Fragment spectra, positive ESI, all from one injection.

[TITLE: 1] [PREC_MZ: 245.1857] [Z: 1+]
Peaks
• x=69.0697 y=5 ion=C5H9+
• x=86.0963 y=100 ion=C5H12N+
$$$$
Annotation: Tentatively H-Leu-Ile-OH, CCC(C)C(NC(=O)C(N)CC(C)C)C(=O)O or a related isomer (C12H24N2O3, [M+H]+). Class: Carboxylic acids and derivatives. Confidence 0.58. Retention 5.6 min. Collision energy 50.

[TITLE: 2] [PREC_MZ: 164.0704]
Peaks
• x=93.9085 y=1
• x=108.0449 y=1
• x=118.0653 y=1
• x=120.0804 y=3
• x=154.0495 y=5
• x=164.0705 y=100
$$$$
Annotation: The ion is C9H10NO2+. Retention 5.6 min. Collision energy 50.

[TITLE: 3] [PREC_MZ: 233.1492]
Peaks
• x=56.0494 y=23 ion=C3H6N+
• x=57.0336 y=4 ion=C3H5O+
• x=72.0808 y=5 ion=C4H10N+
• x=74.0599 y=100 ion=C3H8NO+
• x=86.0964 y=38 ion=C5H12N+
• x=118.0863 y=11 ion=C5H12NO2+
• x=130.0651 y=4 ion=C9H8N+
• x=132.1020 y=11 ion=C6H14NO2+
• x=158.0599 y=10
• x=187.0863 y=22
• x=187.1445 y=5 ion=C9H19N2O2+
$$$$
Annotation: Ion C10H21N2O4+, likely [M+H]+ of C10H20N2O4; structure open. Class: Carboxylic acids and derivatives. Confidence 0.96. Retention 5.6 min. Collision energy 50.
Structure candidates for C10H20N2O4 [M+H]+, most likely first: Threonylleucine, CC(C)CC(NC(=O)C(N)C(C)O)C(=O)O 0.30; Thr-Ile, CCC(C)C(NC(=O)C(N)C(C)O)C(=O)O 0.10; other 0.60

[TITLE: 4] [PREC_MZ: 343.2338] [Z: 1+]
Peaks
• x=50.0785 y=6
• x=70.0650 y=100 ion=C4H8N+
• x=72.0809 y=14 ion=C4H10N+
• x=86.0965 y=23 ion=C5H12N+
• x=120.0080 y=7
• x=127.0863 y=34 ion=C6H11N2O+
• x=136.8694 y=9
• x=155.0813 y=7 ion=C7H11N2O2+
• x=159.1010 y=7 ion=C8H15O3+
• x=187.1074 y=18 ion=C8H15N2O3+
$$$$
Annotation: Ion C16H31N4O4+, likely [M+H]+ of C16H30N4O4; structure open. Confidence 0.75. Retention 5.6 min. Collision energy 50.

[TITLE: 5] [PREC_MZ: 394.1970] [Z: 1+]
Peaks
• x=72.0806 y=8 ion=C4H10N+
• x=74.0238 y=8 ion=C2H4NO2+
• x=86.0965 y=14 ion=C5H12N+
• x=120.0806 y=100 ion=C8H10N+
• x=130.0656 y=6 ion=C9H8N+
• x=132.1017 y=5 ion=C6H14NO2+
• x=187.1069 y=6 ion=C8H15N2O3+
• x=235.1082 y=27 ion=C12H15N2O3+
• x=329.7074 y=5
$$$$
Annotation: Ion C19H28N3O6+, likely [M+H]+ of C19H27N3O6; structure open. Class: Polypeptides. Confidence 0.94. Retention 5.6 min. Collision energy 50.
Structure candidates for C19H27N3O6 [M+H]+, most likely first: Asp-Phe-Leu, CC(C)CC(NC(=O)C(Cc1ccccc1)NC(=O)C(N)CC(=O)O)C(=O)O 0.30; Asp-Phe-Ile, CCC(C)C(NC(=O)C(Cc1ccccc1)NC(=O)C(N)CC(=O)O)C(=O)O 0.18; other 0.52

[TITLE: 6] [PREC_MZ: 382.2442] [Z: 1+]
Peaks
• x=83.0604 y=6 ion=C4H7N2+
• x=86.0968 y=11 ion=C5H12N+
• x=93.0451 y=5 ion=C5H5N2+
• x=110.0711 y=100 ion=C5H8N3+
• x=166.0613 y=10 ion=C7H8N3O2+
• x=178.1335 y=11 ion=C10H16N3+
• x=223.1561 y=11 ion=C13H21NO2+•
• x=234.1249 y=9
• x=251.1497 y=15 ion=C12H19N4O2+
• x=269.1599 y=11 ion=C12H21N4O3+
$$$$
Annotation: Tentatively CCC(C)C(N)C(=O)NC(Cc1cnc[nH]1)C(=O)NC(CC(C)C)C(=O)O or a related isomer (C18H31N5O4, [M+H]+). Class: Polypeptides. Confidence 0.53. Retention 5.6 min. Collision energy 50.
Structure candidates for C18H31N5O4 [M+H]+, most likely first: CC(C)CC(N)C(=O)NC(Cc1cnc[nH]1)C(=O)NC(CC(C)C)C(=O)O 0.15; CCC(C)C(NC(=O)C(Cc1cnc[nH]1)NC(=O)C(N)CC(C)C)C(=O)O 0.09; CCC(C)C(N)C(=O)NC(Cc1cnc[nH]1)C(=O)NC(CC(C)C)C(=O)O 0.05; CCC(C)C(N)C(=O)NC(Cc1cnc[nH]1)C(=O)NC(C(=O)O)C(C)CC 0.04; other 0.67

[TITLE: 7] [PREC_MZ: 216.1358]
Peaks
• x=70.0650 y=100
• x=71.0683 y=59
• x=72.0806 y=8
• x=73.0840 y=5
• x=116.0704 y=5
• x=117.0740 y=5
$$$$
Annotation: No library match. Formula: undetermined. By mass alone: 72.0806 C4H10N+, 70.0650 C4H8N+. The spectrum may be mixed. Retention 5.6 min. Collision energy 50.

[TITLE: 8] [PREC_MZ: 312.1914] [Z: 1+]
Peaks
• x=70.0650 y=100 ion=C4H8N+
• x=72.0807 y=6 ion=C4H10N+
• x=116.0704 y=10 ion=C5H10NO2+
• x=169.1334 y=27 ion=C9H17N2O+
$$$$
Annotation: Tentatively Pro-Val-Pro, CC(C)C(NC(=O)C1CCCN1)C(=O)N1CCCC1C(=O)O or a related isomer (C15H25N3O4, [M+H]+). Class: Carboxylic acids and derivatives. Confidence 0.64. Retention 5.6 min. Collision energy 50.
Structure candidates for C15H25N3O4 [M+H]+, most likely first: Pro-Val-Pro, CC(C)C(NC(=O)C1CCCN1)C(=O)N1CCCC1C(=O)O 0.64; Val-pro-pro, CC(C)C(N)C(=O)N1CCCC1C(=O)N1CCCC1C(=O)O 0.06; other 0.30

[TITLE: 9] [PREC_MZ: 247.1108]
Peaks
• x=56.0494 y=7 ion=C3H6N+
• x=61.0105 y=6 ion=C2H5S+
• x=70.0650 y=100 ion=C4H8N+
• x=104.0527 y=4 ion=C4H10NS+
• x=116.0705 y=9 ion=C5H10NO2+
$$$$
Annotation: Likely Methionylproline, CSCCC(N)C(=O)N1CCCC1C(=O)O or a close isomer (C10H18N2O3S, [M+H]+). Confidence 0.73. Retention 5.6 min. Collision energy 50.
Structure candidates for C10H18N2O3S [M+H]+, most likely first: Methionylproline, CSCCC(N)C(=O)N1CCCC1C(=O)O 0.73; Prolyl-Methionine, CSCCC(NC(=O)C1CCCN1)C(=O)O 0.04; other 0.23

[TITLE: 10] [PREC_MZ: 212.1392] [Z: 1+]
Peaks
• x=56.0494 y=28 ion=C3H6N+
• x=57.0209 y=8
• x=58.0650 y=11 ion=C3H8N+
• x=70.0651 y=19 ion=C4H8N+
• x=82.0649 y=6 ion=C5H8N+
• x=84.0807 y=47 ion=C5H10N+
• x=85.0647 y=7 ion=C5H9O+
• x=86.0965 y=7 ion=C5H12N+
• x=98.0602 y=11 ion=C5H8NO+
• x=111.0552 y=88 ion=C5H7N2O+
• x=112.0630 y=5
• x=119.8606 y=5
• x=125.0713 y=14 ion=C6H9N2O+
• x=139.0501 y=89 ion=C6H7N2O2+
• x=140.0578 y=11 ion=C6H8N2O2+•
• x=147.9404 y=5
• x=153.0657 y=16 ion=C7H9N2O2+
• x=167.1174 y=30 ion=C9H15N2O+
• x=195.1127 y=100 ion=C10H15N2O2+
• x=212.1409 y=10 ion=precursor
$$$$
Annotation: Ion C10H18N3O2+, likely [M+H]+ of C10H17N3O2; structure open. Confidence 0.81. Retention 5.6 min. Collision energy 50.

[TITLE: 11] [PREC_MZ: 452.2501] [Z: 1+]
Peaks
• x=56.0495 y=36 ion=C3H6N+
• x=95.0604 y=60 ion=C5H7N2+
• x=110.0712 y=100 ion=C5H8N3+
• x=112.1120 y=48 ion=C7H14N+
• x=136.0868 y=69 ion=C7H10N3+
• x=140.0068 y=11
• x=140.8699 y=12
• x=164.0816 y=13 ion=C8H10N3O+
• x=190.1342 y=14 ion=C11H16N3+
• x=211.9662 y=10
• x=234.1239 y=78 ion=C12H16N3O2+
• x=249.1713 y=67 ion=C13H21N4O+
• x=277.1667 y=14 ion=C16H23NO3+•
• x=295.1763 y=14 ion=C14H23N4O3+
• x=437.6573 y=13
$$$$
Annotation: Tentative composition C21H34N5O6+. This scan alone may not settle the call. Confidence 0.77. Retention 5.7 min. Collision energy 50.

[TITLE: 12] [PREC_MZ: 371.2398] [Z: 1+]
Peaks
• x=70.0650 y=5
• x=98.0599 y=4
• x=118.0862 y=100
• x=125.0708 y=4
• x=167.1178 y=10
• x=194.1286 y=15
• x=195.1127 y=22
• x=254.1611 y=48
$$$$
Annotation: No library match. Tentative formulas, best first: C16H31N6O4+ 0.59. The first would be C16H30N6O4 as [M+H]+. Under C16H31N6O4+: fragment formulas: 254.1611 C11H20N5O2+, 195.1127 C10H15N2O2+, 194.1286 C10H16N3O+, 167.1178 C9H15N2O+, 125.0708 C6H9N2O+, 118.0862 C5H12NO2+, 98.0599 C5H8NO+, 70.0650 C4H8N+. Retention 5.7 min. Collision energy 50.

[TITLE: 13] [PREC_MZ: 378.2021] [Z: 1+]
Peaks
• x=55.0543 y=5 ion=C4H7+
• x=70.0650 y=57 ion=C4H8N+
• x=72.0807 y=41 ion=C4H10N+
• x=84.0808 y=5 ion=C5H10N+
• x=91.0542 y=9 ion=C7H7+
• x=116.0705 y=49 ion=C5H10NO2+
• x=119.0494 y=8 ion=C8H7O+
• x=136.0756 y=100 ion=C8H10NO+
• x=235.1439 y=16 ion=C13H19N2O2+
$$$$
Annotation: Tentatively Tyr-Val-Pro, CC(C)C(NC(=O)C(N)Cc1ccc(O)cc1)C(=O)N1CCCC1C(=O)O or a related isomer (C19H27N3O5, [M+H]+). Class: Carboxylic acids and derivatives. Confidence 0.52. Retention 5.7 min. Collision energy 50.
Structure candidates for C19H27N3O5 [M+H]+, most likely first: Val-Tyr-Pro, CC(C)C(N)C(=O)NC(Cc1ccc(O)cc1)C(=O)N1CCCC1C(=O)O 0.27; Tyr-Val-Pro, CC(C)C(NC(=O)C(N)Cc1ccc(O)cc1)C(=O)N1CCCC1C(=O)O 0.20; other 0.53

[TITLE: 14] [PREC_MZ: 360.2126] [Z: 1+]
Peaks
• x=69.0699 y=7 ion=C5H9+
• x=70.0652 y=5 ion=C4H8N+
• x=72.0807 y=42 ion=C4H10N+
• x=84.0442 y=20 ion=C4H6NO+
• x=86.0963 y=100 ion=C5H12N+
• x=102.0553 y=8 ion=C4H8NO2+
• x=118.0865 y=5 ion=C5H12NO2+
• x=129.0657 y=6 ion=C5H9N2O2+
• x=185.1651 y=8 ion=C10H21N2O+
• x=197.1285 y=6 ion=C10H17N2O2+
• x=201.1240 y=16 ion=C9H17N2O3+
• x=215.1394 y=8 ion=C10H19N2O3+
$$$$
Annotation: Tentatively Glu-Val-Leu, CC(C)CC(NC(=O)C(NC(=O)C(N)CCC(=O)O)C(C)C)C(=O)O or a related isomer (C16H29N3O6, [M+H]+). Class: Polypeptides. Confidence 0.52. Retention 5.7 min. Collision energy 50.
Structure candidates for C16H29N3O6 [M+H]+, most likely first: Glu-Val-Ile, CCC(C)C(NC(=O)C(NC(=O)C(N)CCC(=O)O)C(C)C)C(=O)O 0.30; Glu-Val-Leu, CC(C)CC(NC(=O)C(NC(=O)C(N)CCC(=O)O)C(C)C)C(=O)O 0.10; other 0.60

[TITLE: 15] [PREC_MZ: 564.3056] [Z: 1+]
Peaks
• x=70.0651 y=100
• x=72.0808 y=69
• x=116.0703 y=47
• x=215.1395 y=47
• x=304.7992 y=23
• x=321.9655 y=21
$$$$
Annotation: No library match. Formula: undetermined. By mass alone: 116.0703 C5H10NO2+, 72.0808 C4H10N+, 70.0651 C4H8N+. Retention 5.7 min. Collision energy 50.

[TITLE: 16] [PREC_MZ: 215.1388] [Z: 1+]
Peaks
• x=70.0650 y=100 ion=C4H8N+
• x=72.0807 y=6 ion=C4H10N+
• x=116.0705 y=6 ion=C5H10NO2+
$$$$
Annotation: Likely H-Pro-Val-OH, CC(C)C(NC(=O)C1CCCN1)C(=O)O or a close isomer (C10H18N2O3, [M+H]+). Class: Carboxylic acids and derivatives. Confidence 0.78. Retention 5.7 min. Collision energy 50.
Structure candidates for C10H18N2O3 [M+H]+, most likely first: H-Pro-Val-OH, CC(C)C(NC(=O)C1CCCN1)C(=O)O 0.78; other 0.22

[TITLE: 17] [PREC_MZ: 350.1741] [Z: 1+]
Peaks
• x=55.0541 y=8 ion=C4H7+
• x=56.0494 y=18 ion=C3H6N+
• x=58.0651 y=7 ion=C3H8N+
• x=72.0807 y=79 ion=C4H10N+
• x=74.0599 y=37 ion=C3H8NO+
• x=84.0442 y=9 ion=C4H6NO+
• x=101.0708 y=29 ion=C4H9N2O+
• x=104.0528 y=5 ion=C4H10NS+
• x=110.0962 y=7 ion=C7H12N+
• x=128.1068 y=22 ion=C7H14NO+
• x=129.1021 y=5 ion=C6H13N2O+
• x=133.0320 y=4 ion=C5H9O2S+
• x=150.0583 y=9 ion=C5H12NO2S+
• x=173.1284 y=100 ion=C8H17N2O2+
$$$$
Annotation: Tentatively Thr-Val-Met, CSCCC(NC(=O)C(NC(=O)C(N)C(C)O)C(C)C)C(=O)O or a related isomer (C14H27N3O5S, [M+H]+). Class: Carboxylic acids and derivatives. Confidence 0.68. Retention 5.7 min. Collision energy 50.
Structure candidates for C14H27N3O5S [M+H]+, most likely first: Thr-Val-Met, CSCCC(NC(=O)C(NC(=O)C(N)C(C)O)C(C)C)C(=O)O 0.68; Val-Thr-Met, CSCCC(NC(=O)C(NC(=O)C(N)C(C)C)C(C)O)C(=O)O 0.05; other 0.27

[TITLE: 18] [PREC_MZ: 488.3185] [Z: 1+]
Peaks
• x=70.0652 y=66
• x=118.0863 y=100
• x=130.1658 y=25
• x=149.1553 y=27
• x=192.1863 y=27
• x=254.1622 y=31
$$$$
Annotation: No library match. Formula: undetermined. By mass alone: 118.0863 C5H12NO2+, 70.0652 C4H8N+. Retention 5.7 min. Collision energy 50.

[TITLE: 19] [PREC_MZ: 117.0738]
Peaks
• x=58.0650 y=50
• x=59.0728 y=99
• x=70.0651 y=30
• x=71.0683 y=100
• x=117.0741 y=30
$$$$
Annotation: The ion is C5H10NO2+. The selected precursor is its M+1 isotope peak. Confidence 0.98. Retention 5.7 min. Collision energy 50.

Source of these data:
Organism: Escherichia coli
MS platform: Thermo Orbitrap Exploris 240
Time: 2 h
Treatment: untreated growth control
Material: culture supernatant
Strain: clinical isolate
Sample: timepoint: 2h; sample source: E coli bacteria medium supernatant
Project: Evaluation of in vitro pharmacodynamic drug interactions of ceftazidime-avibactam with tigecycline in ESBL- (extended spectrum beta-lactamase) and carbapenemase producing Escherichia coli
